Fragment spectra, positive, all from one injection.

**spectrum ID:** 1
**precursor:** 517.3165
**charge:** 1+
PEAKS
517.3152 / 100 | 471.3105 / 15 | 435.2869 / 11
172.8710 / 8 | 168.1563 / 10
Composition C30H45O7+; not identified further. Elutes at 883 s. Collision energy 30.

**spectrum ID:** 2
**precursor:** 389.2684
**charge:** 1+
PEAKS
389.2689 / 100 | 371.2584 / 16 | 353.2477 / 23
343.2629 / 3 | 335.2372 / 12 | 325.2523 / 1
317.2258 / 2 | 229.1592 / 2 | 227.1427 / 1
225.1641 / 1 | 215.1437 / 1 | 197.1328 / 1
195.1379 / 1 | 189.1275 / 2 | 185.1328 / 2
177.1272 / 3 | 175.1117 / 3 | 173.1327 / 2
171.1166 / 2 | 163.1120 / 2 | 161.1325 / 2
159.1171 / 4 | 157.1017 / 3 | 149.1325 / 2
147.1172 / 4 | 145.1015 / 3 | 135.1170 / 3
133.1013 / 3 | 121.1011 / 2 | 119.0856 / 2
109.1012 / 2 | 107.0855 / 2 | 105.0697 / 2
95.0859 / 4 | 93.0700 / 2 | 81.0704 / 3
Composition C24H37O4+; not identified further. Likely class: Steroids and steroid derivatives. A better scan would help confirm this. (p = 0.98). Elutes at 883 s. Collision energy 30.

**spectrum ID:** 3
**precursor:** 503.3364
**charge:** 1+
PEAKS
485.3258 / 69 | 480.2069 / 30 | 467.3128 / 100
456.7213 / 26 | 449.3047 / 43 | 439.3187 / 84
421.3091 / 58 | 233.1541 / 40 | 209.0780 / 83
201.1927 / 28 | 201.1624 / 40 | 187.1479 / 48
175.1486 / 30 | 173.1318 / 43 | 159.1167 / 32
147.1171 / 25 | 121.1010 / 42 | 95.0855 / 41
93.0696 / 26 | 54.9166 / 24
Composition C30H47O6+; not identified further. (p = 0.99). Elutes at 884 s. Collision energy 30.

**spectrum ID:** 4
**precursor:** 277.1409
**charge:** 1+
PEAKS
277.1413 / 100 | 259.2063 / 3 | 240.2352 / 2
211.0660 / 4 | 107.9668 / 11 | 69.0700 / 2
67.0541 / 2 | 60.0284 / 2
Composition C14H22NaO4+; not identified further. Another ion of the same compound would help confirm this. Elutes at 888 s. Collision energy 30.

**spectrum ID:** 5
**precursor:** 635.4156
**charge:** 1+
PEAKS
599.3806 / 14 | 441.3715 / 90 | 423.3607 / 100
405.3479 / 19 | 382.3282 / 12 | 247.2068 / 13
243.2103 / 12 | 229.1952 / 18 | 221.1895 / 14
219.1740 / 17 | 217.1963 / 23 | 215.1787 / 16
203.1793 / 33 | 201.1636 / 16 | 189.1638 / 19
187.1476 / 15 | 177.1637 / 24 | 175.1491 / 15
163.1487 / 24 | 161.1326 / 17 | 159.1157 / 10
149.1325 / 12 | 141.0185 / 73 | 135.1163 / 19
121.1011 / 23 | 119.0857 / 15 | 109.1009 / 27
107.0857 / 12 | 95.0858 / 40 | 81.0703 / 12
Ion C36H59O9+, likely [M+H]+ of C36H58O9; structure open. (p = 0.86). Elutes at 889 s. Collision energy 30.
Possible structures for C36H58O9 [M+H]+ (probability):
- soyasapogenol B 3-O-beta-glucuronide, CC1(C)CC(O)C2(C)CCC3(C)C(=CCC4C5(C)CCC(OC6OC(C(=O)O)C(O)C(O)C6O)C(C)(CO)C5CCC43C)C2C1: 0.17
- other: 0.83

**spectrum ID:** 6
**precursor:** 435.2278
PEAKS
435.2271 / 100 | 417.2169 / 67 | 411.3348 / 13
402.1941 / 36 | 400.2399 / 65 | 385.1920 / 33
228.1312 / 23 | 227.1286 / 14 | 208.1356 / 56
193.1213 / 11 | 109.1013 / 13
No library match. No confident formula. Neutral losses: H2O to 417.2169. Fragments with one fitting formula: 109.1013 C8H13+. Elutes at 890 s. Collision energy 30.

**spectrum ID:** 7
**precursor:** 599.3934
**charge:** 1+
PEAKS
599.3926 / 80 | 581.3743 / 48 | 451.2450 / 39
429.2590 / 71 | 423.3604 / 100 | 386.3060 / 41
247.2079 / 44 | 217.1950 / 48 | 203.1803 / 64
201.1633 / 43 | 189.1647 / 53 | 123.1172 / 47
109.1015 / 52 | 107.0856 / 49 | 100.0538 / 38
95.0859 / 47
Ion C36H55O7+, likely [M+H-2H2O]+ of C36H58O9; structure open. A better scan would help confirm this. (p = 0.73). Elutes at 891 s. Collision energy 30.
Possible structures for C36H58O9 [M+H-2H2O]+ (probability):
- soyasapogenol B 3-O-beta-glucuronide, CC1(C)CC(O)C2(C)CCC3(C)C(=CCC4C5(C)CCC(OC6OC(C(=O)O)C(O)C(O)C6O)C(C)(CO)C5CCC43C)C2C1: 0.22
- other: 0.78

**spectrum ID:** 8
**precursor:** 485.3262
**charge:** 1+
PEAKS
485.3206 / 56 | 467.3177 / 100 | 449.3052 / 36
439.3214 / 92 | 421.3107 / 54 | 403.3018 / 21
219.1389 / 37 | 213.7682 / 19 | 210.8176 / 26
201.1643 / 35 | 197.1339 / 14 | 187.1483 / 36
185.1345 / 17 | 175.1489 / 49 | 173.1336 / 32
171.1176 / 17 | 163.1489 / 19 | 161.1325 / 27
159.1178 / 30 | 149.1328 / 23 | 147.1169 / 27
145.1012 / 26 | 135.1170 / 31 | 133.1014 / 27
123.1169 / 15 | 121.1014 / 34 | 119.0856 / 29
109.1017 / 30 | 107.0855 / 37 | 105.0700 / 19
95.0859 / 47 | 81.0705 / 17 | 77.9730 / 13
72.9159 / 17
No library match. No confident formula. Neutral losses: 2 H2O to 449.3052, CH2O2 to 439.3214, CH2O2 + H2O to 421.3107. Fragments with one fitting formula: 161.1325 C12H17+, 147.1169 C11H15+, 135.1170 C10H15+, 121.1014 C9H13+, 119.0856 C9H11+, 109.1017 C8H13+, 107.0855 C8H11+, 95.0859 C7H11+. Elutes at 894 s. Collision energy 30.

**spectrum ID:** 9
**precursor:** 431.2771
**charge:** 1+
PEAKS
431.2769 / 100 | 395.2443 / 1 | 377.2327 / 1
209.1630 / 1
Composition C24H40NaO5+; not identified further. Another ion of the same compound would help confirm this. Elutes at 895 s. Collision energy 30.

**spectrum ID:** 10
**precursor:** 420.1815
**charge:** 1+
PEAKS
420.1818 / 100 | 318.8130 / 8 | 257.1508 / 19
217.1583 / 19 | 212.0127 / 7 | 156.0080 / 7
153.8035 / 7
Ion C20H31NNaO5S+, likely [M+Na]+ of C20H31NO5S; structure open. A better scan would help confirm this. (p = 0.70). Elutes at 896 s. Collision energy 30.

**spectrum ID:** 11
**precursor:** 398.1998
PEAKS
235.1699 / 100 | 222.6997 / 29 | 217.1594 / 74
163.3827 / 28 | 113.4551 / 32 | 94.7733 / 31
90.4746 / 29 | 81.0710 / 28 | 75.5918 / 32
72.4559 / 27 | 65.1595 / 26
Tentative composition C20H32NO5S+. Much of the strong signal is not assigned to this ion. Elutes at 896 s. Collision energy 30.

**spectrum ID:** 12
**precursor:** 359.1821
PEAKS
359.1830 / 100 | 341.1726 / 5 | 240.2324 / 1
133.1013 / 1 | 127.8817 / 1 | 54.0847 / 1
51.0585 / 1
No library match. No confident formula. Neutral losses: H2O to 341.1726. Fragments with one fitting formula: 133.1013 C10H13+. Elutes at 897 s. Collision energy 30.

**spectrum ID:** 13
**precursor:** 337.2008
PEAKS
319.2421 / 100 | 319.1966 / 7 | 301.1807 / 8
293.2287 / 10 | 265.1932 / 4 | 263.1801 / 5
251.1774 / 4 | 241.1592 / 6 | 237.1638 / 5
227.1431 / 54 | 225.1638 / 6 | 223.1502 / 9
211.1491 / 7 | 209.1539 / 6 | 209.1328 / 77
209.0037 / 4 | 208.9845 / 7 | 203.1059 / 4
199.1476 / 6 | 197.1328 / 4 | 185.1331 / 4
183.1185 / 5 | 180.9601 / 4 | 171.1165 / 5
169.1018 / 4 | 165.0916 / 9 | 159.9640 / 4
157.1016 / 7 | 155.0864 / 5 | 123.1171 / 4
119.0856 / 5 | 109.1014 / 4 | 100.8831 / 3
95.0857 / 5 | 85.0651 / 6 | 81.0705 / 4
Composition C19H29O5+; not identified further. Another ion of the same compound would help confirm this. (p = 0.91). Elutes at 898 s. Collision energy 30.

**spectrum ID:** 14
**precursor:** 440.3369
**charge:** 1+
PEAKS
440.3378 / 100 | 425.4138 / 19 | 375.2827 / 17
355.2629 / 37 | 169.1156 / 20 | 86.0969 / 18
Tentative composition C25H46NO5+. Elutes at 898 s. Collision energy 30.

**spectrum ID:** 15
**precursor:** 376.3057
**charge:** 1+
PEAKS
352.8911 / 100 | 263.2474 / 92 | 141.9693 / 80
Tentative composition C20H42NO5+. Another ion of the same compound would help confirm this. Elutes at 900 s. Collision energy 30.

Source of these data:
Mass spectrometer: Thermo Q Exactive Orbitrap
Preparation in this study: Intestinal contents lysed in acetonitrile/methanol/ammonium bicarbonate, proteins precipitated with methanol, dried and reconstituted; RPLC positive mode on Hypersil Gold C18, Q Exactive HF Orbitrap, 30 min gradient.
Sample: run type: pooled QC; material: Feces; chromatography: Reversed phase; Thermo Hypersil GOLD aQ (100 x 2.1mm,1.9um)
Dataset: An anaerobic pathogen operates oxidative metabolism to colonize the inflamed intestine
